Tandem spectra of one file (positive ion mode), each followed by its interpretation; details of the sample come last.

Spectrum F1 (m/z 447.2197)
83.086:3 [C6H11+]
103.039:2 [C4H7O3+]
155.144:2 [C10H19O+]
185.154:5 [C11H21O2+]
215.053:5 [C7H12NaO6+]
245.063:5 [C8H14NaO7+]
327.178:36 [C15H28NaO6+ loss of C4H8O4]
357.189:8 [C16H30NaO7+ loss of C3H6O3]
387.200:22 [C17H32NaO8+ loss of C2H4O2]
417.069:2
417.210:28 [C18H34NaO9+ loss of CH2O]
432.092:4
447.220:100 [C19H36NaO10+ precursor]
Result: Likely formula C19H36O10 ([M+Na]+, ion C19H36NaO10+). Another ion of the same compound would help confirm this. Elutes at 10.4 min.

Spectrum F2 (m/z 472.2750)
81.070:9 [C6H9+]
83.086:9 [C6H11+]
99.080:7 [C6H11O+]
103.039:99 [C4H7O3+]
123.117:26 [C9H15+]
155.143:100 [C10H19O+]
173.154:23 [C10H21O2+]
183.138:5 [C11H19O2+]
185.154:75 [C11H21O2+]
203.165:14 [C11H23O3+]
215.164:25 [C12H23O3+]
371.164:5
Result: Likely formula C20H38O11 ([M+NH4]+, ion C20H42NO11+). Elutes at 10.4 min.

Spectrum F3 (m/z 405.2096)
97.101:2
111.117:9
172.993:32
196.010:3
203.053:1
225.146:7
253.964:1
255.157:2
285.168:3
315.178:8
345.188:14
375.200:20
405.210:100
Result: Neutral losses: CH2O to 375.200, C2H4O2 to 345.188, C6H12O6 to 225.146. Ranked ion formulas (unconfirmed): C17H34NaO9+ (score 0.47, explains 81%). Elutes at 10.6 min.

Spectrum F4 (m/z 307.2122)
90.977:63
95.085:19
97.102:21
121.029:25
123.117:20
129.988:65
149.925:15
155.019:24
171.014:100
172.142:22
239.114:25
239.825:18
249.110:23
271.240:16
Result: No annotation. Elutes at 10.8 min.

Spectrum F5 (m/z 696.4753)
327.079:19 [C18H16O4P+]
381.126:17 [C22H22O4P+]
383.141:45 [C22H24O4P+]
437.188:24
439.204:57 [C26H32O4P+]
455.199:23 [C26H32O5P+]
493.251:28
495.267:23 [C30H40O4P+]
511.261:100 [C30H40O5P+ loss of C12H27N]
549.311:6
551.328:13 [C34H48O4P+ loss of C8H19NO]
567.324:71 [C34H48O5P+ loss of C8H19N]
605.371:5
623.387:89 [C38H56O5P+ loss of C4H11N]
679.449:59 [C42H64O5P+ loss of NH3]
Result: Ion formula probably C42H67NO5P+. Elutes at 11.1 min.

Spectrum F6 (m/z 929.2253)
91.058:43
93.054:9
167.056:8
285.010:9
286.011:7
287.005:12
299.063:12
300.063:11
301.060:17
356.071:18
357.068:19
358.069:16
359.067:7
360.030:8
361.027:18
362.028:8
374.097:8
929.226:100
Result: Unassigned. Elutes at 11.5 min.

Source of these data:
Instrument: Q Exactive
Study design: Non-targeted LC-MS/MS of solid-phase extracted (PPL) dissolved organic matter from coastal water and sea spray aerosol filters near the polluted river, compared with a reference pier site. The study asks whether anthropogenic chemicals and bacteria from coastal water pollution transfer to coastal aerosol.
Run type: blank
Project: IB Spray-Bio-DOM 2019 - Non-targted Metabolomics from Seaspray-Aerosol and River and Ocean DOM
